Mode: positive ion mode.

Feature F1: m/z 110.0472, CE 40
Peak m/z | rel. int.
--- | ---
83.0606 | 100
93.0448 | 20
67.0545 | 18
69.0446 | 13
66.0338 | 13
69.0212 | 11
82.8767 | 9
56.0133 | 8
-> No confident match or formula. The spectrum may be mixed. tR 1045 s.

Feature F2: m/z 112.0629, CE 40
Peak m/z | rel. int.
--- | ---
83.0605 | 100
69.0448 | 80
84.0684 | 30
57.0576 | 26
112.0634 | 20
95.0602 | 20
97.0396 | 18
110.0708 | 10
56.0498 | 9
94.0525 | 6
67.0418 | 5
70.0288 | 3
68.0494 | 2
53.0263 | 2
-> Precursor loses CO to 84.0684. tR 1045 s.

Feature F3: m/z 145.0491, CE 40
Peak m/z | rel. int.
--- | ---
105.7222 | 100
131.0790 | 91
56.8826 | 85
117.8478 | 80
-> Composition C6H9O4+; not identified further. A better scan would help confirm this. Much of the strong signal is not assigned to this ion. tR 1047 s.

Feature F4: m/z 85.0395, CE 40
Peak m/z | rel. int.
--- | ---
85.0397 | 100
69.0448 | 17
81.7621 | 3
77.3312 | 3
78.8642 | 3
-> Composition C3H5N2O+; not identified further. A better scan would help confirm this. tR 1047 s.

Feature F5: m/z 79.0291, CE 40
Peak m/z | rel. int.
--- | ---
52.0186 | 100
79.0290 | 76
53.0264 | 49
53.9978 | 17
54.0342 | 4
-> Likely formula C4H2N2 ([M+H]+, ion C4H3N2+). A better scan would help confirm this. Estimated probability 0.79. tR 1047 s.
Assigned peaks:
- m/z 52.0186 C3H2N+ (HCN lost)
- m/z 79.0290 C4H3N2+ precursor

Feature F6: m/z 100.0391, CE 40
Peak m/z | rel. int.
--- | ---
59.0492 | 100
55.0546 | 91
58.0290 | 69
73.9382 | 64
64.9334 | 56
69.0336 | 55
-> Likely formula C4H5NO2 ([M+H]+, ion C4H6NO2+). Much of the strong signal is not assigned to this ion. tR 1050 s.

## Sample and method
Species: Canis lupus familiaris
MS platform: Thermo Q Exactive Orbitrap
Material: serum
This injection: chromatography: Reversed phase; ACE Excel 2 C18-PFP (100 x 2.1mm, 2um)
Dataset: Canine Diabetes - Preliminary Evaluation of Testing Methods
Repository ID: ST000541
